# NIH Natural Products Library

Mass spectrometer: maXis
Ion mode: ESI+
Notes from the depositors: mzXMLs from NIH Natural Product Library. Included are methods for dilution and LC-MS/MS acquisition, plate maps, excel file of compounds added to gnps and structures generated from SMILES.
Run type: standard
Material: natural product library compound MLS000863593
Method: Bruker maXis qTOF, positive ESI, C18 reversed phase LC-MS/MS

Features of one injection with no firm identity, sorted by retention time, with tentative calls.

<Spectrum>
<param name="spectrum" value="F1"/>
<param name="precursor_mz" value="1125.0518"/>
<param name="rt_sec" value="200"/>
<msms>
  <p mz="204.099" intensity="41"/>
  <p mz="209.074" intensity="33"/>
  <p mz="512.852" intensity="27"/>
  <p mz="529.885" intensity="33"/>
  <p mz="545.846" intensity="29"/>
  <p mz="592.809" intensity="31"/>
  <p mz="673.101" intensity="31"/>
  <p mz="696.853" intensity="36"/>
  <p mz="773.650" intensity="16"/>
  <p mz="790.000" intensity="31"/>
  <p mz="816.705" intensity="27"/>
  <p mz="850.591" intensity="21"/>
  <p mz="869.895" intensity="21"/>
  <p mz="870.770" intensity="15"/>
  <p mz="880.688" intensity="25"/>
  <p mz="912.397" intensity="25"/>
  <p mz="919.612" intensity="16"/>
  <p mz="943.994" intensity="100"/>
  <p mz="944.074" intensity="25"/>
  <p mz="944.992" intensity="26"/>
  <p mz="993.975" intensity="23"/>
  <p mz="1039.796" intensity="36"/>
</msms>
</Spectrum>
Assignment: Tentative composition C73H138NO6+.

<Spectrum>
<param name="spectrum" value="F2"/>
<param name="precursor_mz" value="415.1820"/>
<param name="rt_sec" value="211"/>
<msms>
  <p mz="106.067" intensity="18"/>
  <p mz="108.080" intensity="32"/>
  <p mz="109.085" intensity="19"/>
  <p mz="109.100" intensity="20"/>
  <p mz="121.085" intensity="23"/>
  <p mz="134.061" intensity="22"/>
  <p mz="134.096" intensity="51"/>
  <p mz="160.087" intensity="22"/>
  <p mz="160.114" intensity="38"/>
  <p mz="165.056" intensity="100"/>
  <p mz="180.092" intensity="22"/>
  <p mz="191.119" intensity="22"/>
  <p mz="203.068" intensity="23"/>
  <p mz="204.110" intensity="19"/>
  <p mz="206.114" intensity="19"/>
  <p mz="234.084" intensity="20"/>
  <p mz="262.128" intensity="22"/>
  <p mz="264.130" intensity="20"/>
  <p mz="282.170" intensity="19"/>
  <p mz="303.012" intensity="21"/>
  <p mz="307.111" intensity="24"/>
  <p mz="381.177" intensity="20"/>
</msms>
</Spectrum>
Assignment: Small ions: 121.085 C5H13O3+.

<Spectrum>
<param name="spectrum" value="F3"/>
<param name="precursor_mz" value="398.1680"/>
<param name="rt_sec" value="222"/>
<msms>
  <p mz="104.056" intensity="12"/>
  <p mz="120.045" intensity="9" assignment="C7H6NO+"/>
  <p mz="132.987" intensity="10" assignment="C2HN2O5+"/>
  <p mz="137.081" intensity="6" assignment="C5H13O4+"/>
  <p mz="148.075" intensity="30" assignment="C9H10NO+"/>
  <p mz="165.053" intensity="59"/>
  <p mz="166.062" intensity="19" assignment="C7H8N3O2+"/>
  <p mz="172.085" intensity="20"/>
  <p mz="184.005" intensity="14"/>
  <p mz="186.089" intensity="9"/>
  <p mz="191.120" intensity="100" assignment="C11H15N2O+"/>
  <p mz="192.122" intensity="10"/>
  <p mz="194.096" intensity="15" assignment="C14H12N+"/>
  <p mz="207.247" intensity="10"/>
  <p mz="215.111" intensity="15"/>
  <p mz="287.889" intensity="11"/>
  <p mz="303.113" intensity="7" assignment="C19H15N2O2+"/>
  <p mz="341.225" intensity="9"/>
  <p mz="352.164" intensity="13" assignment="C20H22N3O3+"/>
  <p mz="353.967" intensity="11"/>
  <p mz="372.918" intensity="9"/>
  <p mz="383.193" intensity="13"/>
</msms>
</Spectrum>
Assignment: Tentative composition C21H24N3O5+. Estimated probability 0.57.

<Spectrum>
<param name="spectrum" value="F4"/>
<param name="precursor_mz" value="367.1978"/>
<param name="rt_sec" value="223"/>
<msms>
  <p mz="131.077" intensity="12"/>
  <p mz="136.075" intensity="13" assignment="C8H10NO+"/>
  <p mz="144.082" intensity="34" assignment="C10H10N+"/>
  <p mz="156.081" intensity="12" assignment="C11H10N+"/>
  <p mz="157.090" intensity="18"/>
  <p mz="158.098" intensity="40" assignment="C11H12N+"/>
  <p mz="166.087" intensity="73" assignment="C9H12NO2+"/>
  <p mz="167.074" intensity="12"/>
  <p mz="168.078" intensity="16"/>
  <p mz="170.097" intensity="100" assignment="C12H12N+"/>
  <p mz="171.103" intensity="37" assignment="C9H15O3+"/>
  <p mz="172.113" intensity="22" assignment="C12H14N+"/>
  <p mz="180.106" intensity="12"/>
  <p mz="182.097" intensity="25" assignment="C13H12N+"/>
  <p mz="184.110" intensity="37"/>
  <p mz="197.107" intensity="18" assignment="C13H13N2+"/>
  <p mz="207.092" intensity="18" assignment="C14H11N2+"/>
  <p mz="210.120" intensity="13"/>
  <p mz="221.107" intensity="32" assignment="C15H13N2+"/>
  <p mz="222.114" intensity="51" assignment="C12H16NO3+"/>
  <p mz="263.130" intensity="13"/>
  <p mz="305.165" intensity="13" assignment="C20H21N2O+"/>
</msms>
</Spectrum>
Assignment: Tentative composition C22H27N2O3+. Estimated probability 0.59.
Structure candidates for C22H26N2O3 [M+H]+, most likely first: Voachalotine, CC=C1CN2C3CC1C(CO)(C(=O)OC)C2Cc1c3n(C)c2ccccc12, p=0.43; not listed, p=0.57

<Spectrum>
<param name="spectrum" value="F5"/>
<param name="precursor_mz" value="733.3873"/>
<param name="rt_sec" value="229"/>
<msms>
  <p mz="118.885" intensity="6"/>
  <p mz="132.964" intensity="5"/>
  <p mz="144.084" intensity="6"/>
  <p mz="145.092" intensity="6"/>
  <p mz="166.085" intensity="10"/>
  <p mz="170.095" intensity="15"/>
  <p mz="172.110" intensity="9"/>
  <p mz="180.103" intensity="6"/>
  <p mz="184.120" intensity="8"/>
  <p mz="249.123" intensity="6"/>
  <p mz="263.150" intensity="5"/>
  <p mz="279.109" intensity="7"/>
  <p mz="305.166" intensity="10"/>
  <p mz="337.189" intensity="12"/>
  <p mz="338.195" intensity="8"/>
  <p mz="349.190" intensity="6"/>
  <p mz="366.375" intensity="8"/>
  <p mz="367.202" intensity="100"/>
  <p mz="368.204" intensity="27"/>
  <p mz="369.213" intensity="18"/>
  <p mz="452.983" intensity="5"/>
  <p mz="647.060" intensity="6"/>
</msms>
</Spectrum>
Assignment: No confident match or formula.

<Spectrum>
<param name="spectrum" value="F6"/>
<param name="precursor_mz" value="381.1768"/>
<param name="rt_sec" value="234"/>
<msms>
  <p mz="100.077" intensity="45" assignment="C5H10NO+"/>
  <p mz="141.135" intensity="48"/>
  <p mz="157.097" intensity="72" assignment="C7H13N2O2+"/>
  <p mz="166.086" intensity="49" assignment="C9H12NO2+"/>
  <p mz="170.096" intensity="100" assignment="C12H12N+"/>
  <p mz="172.132" intensity="48" assignment="C9H18NO2+"/>
  <p mz="180.070" intensity="48"/>
  <p mz="180.100" intensity="45"/>
  <p mz="191.105" intensity="69"/>
  <p mz="208.114" intensity="42" assignment="C15H14N+"/>
  <p mz="212.072" intensity="49" assignment="C13H10NO2+"/>
  <p mz="220.110" intensity="50"/>
  <p mz="224.146" intensity="47" assignment="C16H18N+"/>
  <p mz="245.013" intensity="45"/>
  <p mz="249.070" intensity="51"/>
  <p mz="252.136" intensity="44"/>
  <p mz="258.112" intensity="43" assignment="C15H16NO3+"/>
  <p mz="266.097" intensity="47" assignment="C20H12N+"/>
  <p mz="276.101" intensity="52" assignment="C18H14NO2+"/>
  <p mz="288.109" intensity="47"/>
  <p mz="321.157" intensity="69" assignment="C20H21N2O2+"/>
  <p mz="351.179" intensity="47"/>
</msms>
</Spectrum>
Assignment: Tentative composition C22H25N2O4+. A better scan would help confirm this. Estimated probability 0.67.

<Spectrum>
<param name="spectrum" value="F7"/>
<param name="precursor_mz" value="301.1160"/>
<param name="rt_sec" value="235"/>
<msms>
  <p mz="94.968" intensity="5"/>
  <p mz="95.095" intensity="5"/>
  <p mz="100.043" intensity="8"/>
  <p mz="104.058" intensity="7"/>
  <p mz="104.137" intensity="5"/>
  <p mz="105.031" intensity="6" assignment="C2H5N2O3+"/>
  <p mz="106.066" intensity="6" assignment="C7H8N+"/>
  <p mz="116.047" intensity="5"/>
  <p mz="118.092" intensity="6"/>
  <p mz="120.045" intensity="100" assignment="C7H6NO+"/>
  <p mz="121.046" intensity="9"/>
  <p mz="133.056" intensity="5"/>
  <p mz="134.060" intensity="22" assignment="C8H8NO+"/>
  <p mz="135.062" intensity="13"/>
  <p mz="144.049" intensity="9"/>
  <p mz="161.134" intensity="5"/>
  <p mz="162.056" intensity="14" assignment="C9H8NO2+"/>
  <p mz="173.167" intensity="7"/>
  <p mz="180.067" intensity="15" assignment="C9H10NO3+"/>
  <p mz="194.921" intensity="5"/>
  <p mz="242.911" intensity="5"/>
  <p mz="261.021" intensity="5"/>
</msms>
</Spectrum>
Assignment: [M+H]+ of C16H16N2O4, probably 2,3-dihydroxy-N,N'-diphenylbutanediamide, O=C(Nc1ccccc1)C(O)C(O)C(=O)Nc1ccccc1. Estimated probability 0.83.
Structure candidates for C16H16N2O4 [M+H]+, most likely first: 2,3-dihydroxy-N,N'-diphenylbutanediamide, O=C(Nc1ccccc1)C(O)C(O)C(=O)Nc1ccccc1, p=0.83; not listed, p=0.17

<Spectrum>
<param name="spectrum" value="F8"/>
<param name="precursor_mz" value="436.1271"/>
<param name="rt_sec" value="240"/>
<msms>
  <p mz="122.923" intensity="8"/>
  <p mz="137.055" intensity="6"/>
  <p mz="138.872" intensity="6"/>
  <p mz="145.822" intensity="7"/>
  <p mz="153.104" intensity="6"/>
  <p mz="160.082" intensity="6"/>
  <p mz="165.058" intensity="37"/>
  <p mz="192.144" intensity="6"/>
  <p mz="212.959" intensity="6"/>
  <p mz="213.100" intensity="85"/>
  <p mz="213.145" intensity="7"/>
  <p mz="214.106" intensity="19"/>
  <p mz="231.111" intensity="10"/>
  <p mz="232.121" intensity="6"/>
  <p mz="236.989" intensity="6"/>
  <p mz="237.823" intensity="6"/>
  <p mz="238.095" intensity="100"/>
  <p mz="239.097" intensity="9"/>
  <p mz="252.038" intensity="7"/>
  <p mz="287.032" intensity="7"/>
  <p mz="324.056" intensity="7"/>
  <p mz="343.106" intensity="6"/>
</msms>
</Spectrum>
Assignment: Not annotated.

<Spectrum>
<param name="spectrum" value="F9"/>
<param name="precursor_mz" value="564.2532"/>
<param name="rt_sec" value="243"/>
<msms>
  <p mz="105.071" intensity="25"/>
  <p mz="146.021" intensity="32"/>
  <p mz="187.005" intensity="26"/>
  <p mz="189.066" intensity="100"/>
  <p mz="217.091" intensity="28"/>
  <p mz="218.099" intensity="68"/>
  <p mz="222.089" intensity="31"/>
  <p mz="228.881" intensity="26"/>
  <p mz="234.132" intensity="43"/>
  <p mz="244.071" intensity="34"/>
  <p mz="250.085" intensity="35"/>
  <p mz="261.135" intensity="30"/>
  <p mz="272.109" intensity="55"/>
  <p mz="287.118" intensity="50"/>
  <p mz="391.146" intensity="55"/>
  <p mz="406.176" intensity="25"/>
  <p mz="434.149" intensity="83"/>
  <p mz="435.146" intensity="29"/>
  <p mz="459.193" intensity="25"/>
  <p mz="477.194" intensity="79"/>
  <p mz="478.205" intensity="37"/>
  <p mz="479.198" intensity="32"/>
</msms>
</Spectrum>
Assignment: Candidate ion formulas, none certain: C25H43NO11P+ (96% of fragment height).

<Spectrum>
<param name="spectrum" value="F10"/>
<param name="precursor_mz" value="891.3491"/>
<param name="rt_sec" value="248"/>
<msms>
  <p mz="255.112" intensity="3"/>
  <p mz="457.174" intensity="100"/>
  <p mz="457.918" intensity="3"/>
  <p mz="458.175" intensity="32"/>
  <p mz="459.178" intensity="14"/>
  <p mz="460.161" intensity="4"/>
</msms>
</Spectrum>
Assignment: [2M+Na]+ of C25H26N2O5; a weak lead is CCc1cc(=O)oc2c(C)c(OCC(=O)N3CC4CC(C3)c3cccc(=O)n3C4)ccc12 or something close to it. Class: Lupin alkaloids. Another ion of the same compound would help confirm this. Estimated probability 0.53.

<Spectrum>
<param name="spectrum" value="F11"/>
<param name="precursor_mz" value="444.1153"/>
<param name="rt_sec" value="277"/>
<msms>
  <p mz="109.051" intensity="60" assignment="C3H9O4+"/>
  <p mz="140.103" intensity="40" assignment="C6H15NNaO+"/>
  <p mz="178.092" intensity="40"/>
  <p mz="179.043" intensity="58"/>
  <p mz="183.042" intensity="47"/>
  <p mz="184.902" intensity="55"/>
  <p mz="190.129" intensity="54"/>
  <p mz="208.079" intensity="43"/>
  <p mz="211.022" intensity="44"/>
  <p mz="213.013" intensity="74" assignment="C13H6ClO+"/>
  <p mz="214.067" intensity="40"/>
  <p mz="218.078" intensity="49" assignment="C10H13NNaO3+"/>
  <p mz="224.065" intensity="39"/>
  <p mz="225.013" intensity="38"/>
  <p mz="232.093" intensity="48" assignment="C11H15NNaO3+"/>
  <p mz="233.001" intensity="44"/>
  <p mz="233.286" intensity="45"/>
  <p mz="234.093" intensity="37"/>
  <p mz="239.027" intensity="43"/>
  <p mz="268.083" intensity="47" assignment="C12H14NO6+"/>
  <p mz="282.045" intensity="38"/>
  <p mz="444.117" intensity="100" assignment="C21H24ClNNaO6+ precursor"/>
</msms>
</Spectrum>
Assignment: [M+Na]+ of C21H24ClNO6; best candidate, uncertain: Cc1cc(=O)oc2cc(OC(C)C(=O)NCC3CCC(C(=O)O)CC3)c(Cl)cc12. Another ion of the same compound would help confirm this. Estimated probability 0.60.

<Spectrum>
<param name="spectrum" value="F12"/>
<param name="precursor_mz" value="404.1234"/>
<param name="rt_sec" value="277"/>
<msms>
  <p mz="111.111" intensity="37"/>
  <p mz="113.041" intensity="26"/>
  <p mz="132.055" intensity="29"/>
  <p mz="137.011" intensity="31"/>
  <p mz="139.130" intensity="24"/>
  <p mz="140.107" intensity="81" assignment="C8H14NO+"/>
  <p mz="143.009" intensity="27"/>
  <p mz="149.021" intensity="31"/>
  <p mz="149.055" intensity="26"/>
  <p mz="157.814" intensity="34"/>
  <p mz="181.047" intensity="26"/>
  <p mz="194.116" intensity="29"/>
  <p mz="201.056" intensity="25" assignment="C12H9O3+"/>
  <p mz="209.033" intensity="31"/>
  <p mz="211.018" intensity="100"/>
  <p mz="237.030" intensity="46" assignment="C12H10ClO3+"/>
  <p mz="238.033" intensity="45"/>
  <p mz="239.020" intensity="29"/>
  <p mz="266.057" intensity="28" assignment="C13H13ClNO3+"/>
  <p mz="281.158" intensity="24" assignment="C19H21O2+"/>
  <p mz="286.095" intensity="26"/>
  <p mz="310.991" intensity="30"/>
</msms>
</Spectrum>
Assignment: Tentative composition C21H23ClNO5+. A better scan would help confirm this. Estimated probability 0.77.
Structure candidates for C21H24ClNO6 [M+H-H2O]+, most likely first: Cc1cc(=O)oc2cc(OC(C)C(=O)NCC3CCC(C(=O)O)CC3)c(Cl)cc12, p=0.30; not listed, p=0.70

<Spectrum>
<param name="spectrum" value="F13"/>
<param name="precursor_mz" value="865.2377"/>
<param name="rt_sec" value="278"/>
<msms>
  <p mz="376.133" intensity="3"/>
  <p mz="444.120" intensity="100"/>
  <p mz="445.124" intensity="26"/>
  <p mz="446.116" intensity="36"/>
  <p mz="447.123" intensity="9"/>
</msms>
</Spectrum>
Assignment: [2M+Na]+ of C21H24ClNO6; best candidate, uncertain: Cc1cc(=O)oc2cc(OC(C)C(=O)NCC3CCC(C(=O)O)CC3)c(Cl)cc12. Another ion of the same compound would help confirm this. Estimated probability 0.56.

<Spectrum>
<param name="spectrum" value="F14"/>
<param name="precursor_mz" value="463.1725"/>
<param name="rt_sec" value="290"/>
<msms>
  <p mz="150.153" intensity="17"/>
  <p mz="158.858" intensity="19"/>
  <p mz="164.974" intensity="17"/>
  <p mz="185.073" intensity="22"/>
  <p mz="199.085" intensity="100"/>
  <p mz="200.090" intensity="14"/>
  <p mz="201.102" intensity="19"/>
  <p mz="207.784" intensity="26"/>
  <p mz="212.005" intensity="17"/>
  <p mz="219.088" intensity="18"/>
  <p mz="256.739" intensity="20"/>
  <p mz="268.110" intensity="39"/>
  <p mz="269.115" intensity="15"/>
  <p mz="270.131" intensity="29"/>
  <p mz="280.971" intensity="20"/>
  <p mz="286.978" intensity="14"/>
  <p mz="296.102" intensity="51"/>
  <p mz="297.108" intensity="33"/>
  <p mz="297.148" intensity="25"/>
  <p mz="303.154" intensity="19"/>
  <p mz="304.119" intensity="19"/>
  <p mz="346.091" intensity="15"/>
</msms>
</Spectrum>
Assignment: Tentative composition C27H27O7+. Another ion of the same compound would help confirm this. Much of the strong signal is not assigned to this ion.

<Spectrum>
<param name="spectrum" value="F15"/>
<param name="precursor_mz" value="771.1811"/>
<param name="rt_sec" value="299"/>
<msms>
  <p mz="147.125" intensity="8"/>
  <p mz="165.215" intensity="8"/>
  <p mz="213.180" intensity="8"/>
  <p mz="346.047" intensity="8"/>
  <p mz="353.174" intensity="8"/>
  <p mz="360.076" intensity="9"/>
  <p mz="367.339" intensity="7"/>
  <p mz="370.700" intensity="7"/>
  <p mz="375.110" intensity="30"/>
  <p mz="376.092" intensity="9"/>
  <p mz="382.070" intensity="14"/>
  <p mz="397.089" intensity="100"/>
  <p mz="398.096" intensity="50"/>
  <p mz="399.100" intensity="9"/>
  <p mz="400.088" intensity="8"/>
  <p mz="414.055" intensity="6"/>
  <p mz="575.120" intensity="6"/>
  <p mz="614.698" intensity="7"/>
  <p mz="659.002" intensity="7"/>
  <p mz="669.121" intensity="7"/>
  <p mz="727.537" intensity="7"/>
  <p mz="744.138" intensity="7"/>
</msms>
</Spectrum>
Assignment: Likely formula C19H18O8 ([2M+Na]+, ion C38H36NaO16+). Another ion of the same compound would help confirm this. Estimated probability 0.84.
